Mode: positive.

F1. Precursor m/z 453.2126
70.065: 224 <C4H8N+>
74.060: 69 <C3H8NO+>
81.034: 55 <C5H5O+>
86.096: 156 <C5H12N+>
101.071: 150 <C4H9N2O+>
116.071: 74 <C5H10NO2+>
120.081: 345 <C8H10N+>
146.060: 62 <C9H8NO+>
159.092: 84 <C10H11N2+>
176.107: 113 <C11H14NO+>
177.102: 84 <C10H13N2O+>
188.071: 477 <C11H10NO2+>
205.097: 246 <C11H13N2O2+>
208.097: 70 <C11H14NO3+>
221.128: 1000 <C12H17N2O2+>
222.132: 98
229.154: 253 <C11H21N2O3+>
249.123: 149 <C13H17N2O3+>
Which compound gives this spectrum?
Likely CC(O)C(N)C(=O)NC(Cc1ccccc1)C(=O)NC(Cc1c[nH]c2ccccc12)C(=O)O or a close isomer (C24H28N4O5, [M+H]+). Class: Polypeptides. (p = 0.73). It comes off at 179 s.
Candidates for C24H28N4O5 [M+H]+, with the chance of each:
- 73% CC(O)C(N)C(=O)NC(Cc1ccccc1)C(=O)NC(Cc1c[nH]c2ccccc12)C(=O)O
- 27% not listed

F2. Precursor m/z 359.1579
70.065: 142 <C4H8N+>
72.081: 83 <C4H10N+>
84.081: 67 <C5H10N+>
86.096: 1000 <C5H12N+>
87.100: 98
112.112: 201 <C7H14N+>
126.091: 153 <C7H12NO+>
133.065: 95 <C9H9O+>
155.118: 66 <C8H15N2O+>
160.133: 80 <C8H18NO2+ (C9H6NNaO3 lost)>
173.128: 87 <C8H17N2O2+ (C9H7NaO3 lost)>
199.144: 825 <C10H19N2O2+ (C7H5NaO3 lost)>
199.181: 278
200.148: 162
200.184: 65
227.139: 144 <C11H19N2O3+ (C6H5NaO2 lost)>
227.175: 102
359.158: 643 <C17H24N2NaO5+ precursor>
Identity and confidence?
Ion C17H24N2NaO5+, likely [M+Na]+ of C17H24N2O5; structure open. A better scan would help confirm this. (p = 0.71). It comes off at 179 s.

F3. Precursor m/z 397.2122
55.055: 48 <C4H7+>
70.065: 63 <C4H8N+>
83.086: 55 <C6H11+>
86.096: 71 <C5H12N+>
116.071: 41 <C5H10NO2+>
126.091: 131 <C7H12NO+>
272.128: 1000 <C16H18NO3+ (C7H11NO lost)>
273.131: 164
289.154: 75 <C16H21N2O3+ (C7H8O lost)>
307.165: 51 <C16H23N2O4+ (C7H6 lost)>
Best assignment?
Tentative composition C23H29N2O4+. (p = 0.67). It comes off at 182 s.

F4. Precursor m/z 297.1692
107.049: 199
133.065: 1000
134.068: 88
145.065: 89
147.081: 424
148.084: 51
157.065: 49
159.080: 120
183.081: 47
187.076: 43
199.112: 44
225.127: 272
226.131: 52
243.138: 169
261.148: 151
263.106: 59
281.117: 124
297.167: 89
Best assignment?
Mass differences fit 2 H2O to 261.148, 3 H2O to 243.138. Candidate ion formulas, none certain: C16H25O5+ (72% of fragment height). If right, neutral C16H24O5, [M+H]+. Under C16H25O5+: assigned ions: 261.148 C16H21O3+, 243.138 C16H19O2+, 225.127 C16H17O+, 199.112 C14H15O+, 183.081 C13H11O+, 159.080 C11H11O+, 157.065 C11H9O+, 147.081 C10H11O+, 145.065 C10H9O+, 133.065 C9H9O+, 107.049 C7H7O+. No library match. It comes off at 183 s.

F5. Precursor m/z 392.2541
86.096: 1000 <C5H12N+>
87.100: 49
120.081: 711 <C8H10N+>
121.084: 53
149.023: 254 <C8H5O3+>
199.181: 149 <C11H23N2O+ (C10H11NO3 lost)>
227.175: 44 <C12H23N2O2+ (C9H11NO2 lost)>
233.165: 478 <C14H21N2O+ (C7H13NO3 lost)>
234.168: 87
261.160: 110 <C15H21N2O2+ (C6H13NO2 lost)>
279.170: 68 <C15H23N2O3+ (C6H11NO lost)>
Best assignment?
Tentatively Leu-Phe-Ile, CCC(C)C(NC(=O)C(Cc1ccccc1)NC(=O)C(N)CC(C)C)C(=O)O or a related isomer (C21H33N3O4, [M+H]+). (p = 0.53). It comes off at 183 s.
Candidates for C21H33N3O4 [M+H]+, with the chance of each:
- 9% Ile-Phe-Ile, CCC(C)C(N)C(=O)NC(Cc1ccccc1)C(=O)NC(C(=O)O)C(C)CC
- 7% Leu-Phe-Ile, CCC(C)C(NC(=O)C(Cc1ccccc1)NC(=O)C(N)CC(C)C)C(=O)O
- 5% Leu-Phe-Leu, CC(C)CC(N)C(=O)NC(Cc1ccccc1)C(=O)NC(CC(C)C)C(=O)O
- 3% Ile-Phe-Leu, CCC(C)C(N)C(=O)NC(Cc1ccccc1)C(=O)NC(CC(C)C)C(=O)O
- 76% not listed

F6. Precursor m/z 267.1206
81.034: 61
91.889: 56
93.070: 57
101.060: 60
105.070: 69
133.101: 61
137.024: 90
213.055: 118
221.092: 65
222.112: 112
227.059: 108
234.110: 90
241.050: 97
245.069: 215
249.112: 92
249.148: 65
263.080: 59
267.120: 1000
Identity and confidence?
Small ions: 105.070 C8H9+, 101.060 C5H9O2+, 93.070 C7H9+, 81.034 C5H5O+. No formula scored well. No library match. It comes off at 183 s.

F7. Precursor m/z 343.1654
70.065: 417 <C4H8N+>
72.081: 212 <C4H10N+>
86.096: 770 <C5H12N+>
96.044: 783 <C5H6NO+>
98.096: 262 <C6H12N+>
112.112: 460 <C7H14N+>
116.071: 328 <C5H10NO2+>
120.081: 417 <C8H10N+>
132.102: 176 <C6H14NO2+>
146.060: 342 <C9H8NO+ (C10H15NO3 lost)>
147.044: 178 <C9H7O2+ (C10H16N2O2 lost)>
158.096: 209 <C11H12N+ (C8H11NO4 lost)>
166.086: 131 <C9H12NO2+ (C10H11NO2 lost)>
183.149: 630
211.144: 160 <C11H19N2O2+ (C8H4O2 lost)>
327.098: 148
327.168: 179
343.165: 1000 <C19H23N2O4+ precursor>
What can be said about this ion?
Ion C19H23N2O4+, likely [M+H]+ of C19H22N2O4; structure open. Class: Carboxylic acids and derivatives. A better scan would help confirm this. (p = 0.80). It comes off at 184 s.

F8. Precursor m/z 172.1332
55.055: 558 <C4H7+ (C5H11NO2 lost)>
70.065: 45 <C4H8N+ (C5H10O2 lost)>
81.070: 55 <C6H9+ (C3H9NO2 lost)>
83.086: 1000 <C6H11+ (C3H7NO2 lost)>
84.089: 72
98.096: 949 <C6H12N+ (C3H6O2 lost)>
99.080: 204 <C6H11O+ (C3H7NO lost)>
99.100: 65
100.112: 106 <C6H14N+ (C3H4O2 lost)>
126.091: 660 <C7H12NO+ (C2H6O lost)>
127.076: 89 <C7H11O2+ (C2H7N lost)>
127.112: 530 <C8H15O+ (CH3NO lost)>
128.115: 44
172.133: 348 <C9H18NO2+ precursor>
What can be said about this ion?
Ion C9H18NO2+, likely [M+H]+ of C9H17NO2; structure open. (p = 0.80). It comes off at 185 s.

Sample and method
Species: Homo sapiens
MS platform: Q Exactive
Study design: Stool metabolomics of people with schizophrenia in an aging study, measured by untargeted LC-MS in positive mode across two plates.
Run details: method: positive mode, Q Exactive; material: stool; clinical group: schizophrenia
Project: Schizophrenia and aging study
